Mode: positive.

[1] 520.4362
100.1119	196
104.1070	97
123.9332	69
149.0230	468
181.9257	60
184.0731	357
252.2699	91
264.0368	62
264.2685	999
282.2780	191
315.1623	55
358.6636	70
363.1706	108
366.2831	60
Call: Fragments with one fitting formula: 104.1070 C5H14NO+, 100.1119 C6H14N+. Observed at 2924 s.

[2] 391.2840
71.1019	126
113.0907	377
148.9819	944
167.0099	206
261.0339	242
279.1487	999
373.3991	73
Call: Best ion formula, uncertain: C24H39O4+. This scan alone may not settle the call. Some main peaks are unassigned, so the spectrum may be mixed. Observed at 2926 s.

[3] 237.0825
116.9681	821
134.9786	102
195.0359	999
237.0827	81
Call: Reads as calcium adduct ion (CaC8H21O3S+). (p = 0.93). Observed at 2927 s.

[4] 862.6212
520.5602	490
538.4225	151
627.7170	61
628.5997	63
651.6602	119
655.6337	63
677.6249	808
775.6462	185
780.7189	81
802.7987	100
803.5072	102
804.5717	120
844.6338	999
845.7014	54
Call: Best ion formula, uncertain: C46H88NO13+. This scan alone may not settle the call. Observed at 2933 s.

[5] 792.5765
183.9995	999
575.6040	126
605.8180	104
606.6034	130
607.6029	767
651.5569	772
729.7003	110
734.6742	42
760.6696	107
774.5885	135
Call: Best ion formula, uncertain: C42H83NO10P+. This scan alone may not settle the call. (p = 0.74). Observed at 2938 s.
Annotated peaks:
651.5569 C40H75O6+
607.6029 C40H79O3+
183.9995 C7H4O6+•

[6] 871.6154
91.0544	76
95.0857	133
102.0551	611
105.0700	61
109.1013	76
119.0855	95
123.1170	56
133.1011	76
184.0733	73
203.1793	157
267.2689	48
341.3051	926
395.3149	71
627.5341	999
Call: Fragments with one fitting formula: 133.1011 C10H13+, 123.1170 C9H15+, 119.0855 C9H11+, 109.1013 C8H13+, 105.0700 C8H9+, 102.0551 C4H8NO2+, 95.0857 C7H11+, 91.0544 C7H7+. Observed at 2943 s.

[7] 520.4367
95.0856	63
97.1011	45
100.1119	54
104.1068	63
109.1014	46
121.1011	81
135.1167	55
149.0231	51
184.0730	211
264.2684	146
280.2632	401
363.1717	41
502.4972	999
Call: Fragments with one fitting formula: 135.1167 C10H15+, 121.1011 C9H13+, 104.1068 C5H14NO+, 100.1119 C6H14N+, 95.0856 C7H11+. Observed at 2990 s.

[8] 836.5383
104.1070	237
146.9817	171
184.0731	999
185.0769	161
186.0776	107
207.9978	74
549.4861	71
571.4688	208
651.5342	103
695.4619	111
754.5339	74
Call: Best ion formula, uncertain: C46H79NO10P+. This scan alone may not settle the call. (p = 0.53). Observed at 3064 s.
Annotated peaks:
695.4619 C39H68O8P+
549.4861 C35H65O4+
184.0731 C5H15NO4P+
104.1070 C5H14NO+

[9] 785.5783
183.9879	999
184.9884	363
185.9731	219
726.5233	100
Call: Best ion formula, uncertain: C43H82N2O8P+. Observed at 3144 s.

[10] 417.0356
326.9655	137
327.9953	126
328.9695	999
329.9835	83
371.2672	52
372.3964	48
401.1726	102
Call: Best ion formula, uncertain: C23H14O4PS+. This scan alone may not settle the call. Some main peaks are unassigned, so the spectrum may be mixed. Observed at 3233 s.

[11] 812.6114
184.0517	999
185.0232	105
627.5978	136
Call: A weak lead: PC 36:0, C44H88NO8P, [M+Na]+. (p = 0.55). Observed at 3438 s.

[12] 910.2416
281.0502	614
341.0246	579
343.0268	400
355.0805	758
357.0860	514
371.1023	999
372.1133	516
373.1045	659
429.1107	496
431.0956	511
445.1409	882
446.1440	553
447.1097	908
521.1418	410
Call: Reads as siloxane background ion. This scan alone may not settle the call. (p = 0.93). Observed at 3493 s.

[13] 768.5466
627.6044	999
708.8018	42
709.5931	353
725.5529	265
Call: The ion is C41H80NNaO8P+. This scan alone may not settle the call. Some main peaks are unassigned, so the spectrum may be mixed. Observed at 3509 s.

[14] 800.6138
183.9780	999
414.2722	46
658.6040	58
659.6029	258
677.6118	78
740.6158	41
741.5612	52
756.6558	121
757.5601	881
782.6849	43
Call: Best ion formula, uncertain: C45H87NO8P+. Observed at 3516 s.

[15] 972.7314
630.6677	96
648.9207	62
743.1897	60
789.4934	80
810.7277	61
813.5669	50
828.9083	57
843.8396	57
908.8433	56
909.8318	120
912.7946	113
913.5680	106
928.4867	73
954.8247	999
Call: Best ion formula, uncertain: C54H102NO13+. This scan alone may not settle the call. Observed at 3525 s.

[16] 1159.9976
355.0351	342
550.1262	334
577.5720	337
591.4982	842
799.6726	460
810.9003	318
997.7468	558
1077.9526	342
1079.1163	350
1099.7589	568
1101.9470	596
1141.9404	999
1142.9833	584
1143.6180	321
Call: Best ion formula, uncertain: C70H136NaO10+. This ion alone may not settle the call. Observed at 3586 s.

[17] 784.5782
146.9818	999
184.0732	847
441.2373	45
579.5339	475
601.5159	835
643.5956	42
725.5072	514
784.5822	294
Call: Best ion formula, uncertain: C42H84NNaO8P+. Likely class: Glycerophospholipids. (p = 0.63). Observed at 3658 s.
Annotated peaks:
784.5822 C42H84NNaO8P+ (precursor)
725.5072 C39H75NaO8P+ (loss of C3H9N)
601.5159 C37H70NaO4+
441.2373 C21H39NaO6P+
146.9818 C2H5NaO4P+

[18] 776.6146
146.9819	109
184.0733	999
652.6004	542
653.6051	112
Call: Ion C43H87NO8P+, likely [M+H]+ of C43H86NO8P; structure open. Likely class: Glycerophospholipids. (p = 0.81). Observed at 3703 s.
Annotated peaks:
184.0733 C5H15NO4P+

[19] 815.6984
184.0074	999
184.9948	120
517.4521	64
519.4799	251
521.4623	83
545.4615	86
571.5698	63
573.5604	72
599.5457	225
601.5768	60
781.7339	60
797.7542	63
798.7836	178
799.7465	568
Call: Best ion formula, uncertain: C47H96N2O6P+. Observed at 4052 s.

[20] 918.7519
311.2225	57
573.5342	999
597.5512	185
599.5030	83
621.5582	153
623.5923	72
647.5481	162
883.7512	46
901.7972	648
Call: Best ion formula, uncertain: C59H100NO6+. Likely class: Glycerolipids. (p = 0.87). Observed at 4082 s.
Annotated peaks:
647.5481 C40H73NO5+•
621.5582 C43H73O2+
599.5030 C39H67O4+
311.2225 C18H31O4+

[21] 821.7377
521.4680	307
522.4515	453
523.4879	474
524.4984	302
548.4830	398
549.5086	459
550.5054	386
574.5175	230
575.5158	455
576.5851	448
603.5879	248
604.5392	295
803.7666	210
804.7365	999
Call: Best ion formula, uncertain: C55H97O4+. Observed at 4105 s.

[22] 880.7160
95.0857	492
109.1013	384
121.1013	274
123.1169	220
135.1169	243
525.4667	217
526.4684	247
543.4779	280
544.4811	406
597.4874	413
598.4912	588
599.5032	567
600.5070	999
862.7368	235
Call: Fragments with one fitting formula: 135.1169 C10H15+, 123.1169 C9H15+, 121.1013 C9H13+, 109.1013 C8H13+, 95.0857 C7H11+. Observed at 4129 s.

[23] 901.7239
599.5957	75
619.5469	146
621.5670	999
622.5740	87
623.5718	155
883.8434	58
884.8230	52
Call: The ion is C57H98NaO6+. This scan alone may not settle the call. Observed at 4133 s.

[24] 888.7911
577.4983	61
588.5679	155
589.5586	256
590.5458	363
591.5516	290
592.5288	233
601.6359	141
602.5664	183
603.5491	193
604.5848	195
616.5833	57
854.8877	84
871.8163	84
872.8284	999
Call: Best ion formula, uncertain: C56H104NO6+. The selected precursor is its M+2 isotope peak. Observed at 4200 s.

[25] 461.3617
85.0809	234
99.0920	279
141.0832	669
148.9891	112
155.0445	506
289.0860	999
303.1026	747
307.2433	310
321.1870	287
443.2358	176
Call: Fragments with one fitting formula: 155.0445 C6H7N2O3+, 99.0920 C5H11N2+. Observed at 4321 s.

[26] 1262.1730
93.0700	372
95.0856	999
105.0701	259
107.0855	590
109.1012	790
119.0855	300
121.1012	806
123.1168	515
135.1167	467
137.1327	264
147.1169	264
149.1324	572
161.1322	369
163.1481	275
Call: Fragments with one fitting formula: 163.1481 C12H19+, 161.1322 C12H17+, 149.1324 C11H17+, 147.1169 C11H15+, 137.1327 C10H17+, 135.1167 C10H15+, 123.1168 C9H15+, 121.1012 C9H13+, 119.0855 C9H11+, 109.1012 C8H13+, 107.0855 C8H11+, 105.0701 C8H9+, 95.0856 C7H11+, 93.0700 C7H9+. Observed at 4467 s.

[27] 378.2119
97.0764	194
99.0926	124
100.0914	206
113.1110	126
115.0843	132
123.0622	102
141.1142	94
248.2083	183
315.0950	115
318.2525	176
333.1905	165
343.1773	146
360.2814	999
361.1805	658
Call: Losses from the precursor: CH3NO to 333.1905. Fragments with one fitting formula: 97.0764 C5H9N2+. Observed at 4485 s.

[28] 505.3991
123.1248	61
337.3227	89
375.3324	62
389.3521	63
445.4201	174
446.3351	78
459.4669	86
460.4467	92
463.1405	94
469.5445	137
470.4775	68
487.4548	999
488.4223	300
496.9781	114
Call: Best ion formula, uncertain: C30H53N2O4+. This ion alone may not settle the call. Some main peaks are unassigned, so the spectrum may be mixed. Observed at 4488 s.

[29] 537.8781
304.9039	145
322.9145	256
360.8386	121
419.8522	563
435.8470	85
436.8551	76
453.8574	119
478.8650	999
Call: Reads as inorganic or metal-containing ion. (p = 0.80). Observed at 4488 s.

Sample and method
Species: Mus musculus
Mass spectrometer: LTQ Orbitrap Velos Pro
Method: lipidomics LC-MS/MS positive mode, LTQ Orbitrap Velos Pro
Material: lung
Time: 4 days
Data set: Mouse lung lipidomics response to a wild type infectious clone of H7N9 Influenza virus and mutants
